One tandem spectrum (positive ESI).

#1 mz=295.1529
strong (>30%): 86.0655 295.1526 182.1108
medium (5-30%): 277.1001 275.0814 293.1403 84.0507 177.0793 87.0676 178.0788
No formula scored well. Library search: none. Eluted at 1.2 min.

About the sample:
Source: Homo sapiens
Acquired on: maXis
Treatment: storage in 100% ethanol
Material: feces on swab
Dataset: 20200205 FecalKit LCMS Evaluation
Keywords: fecal, swabs
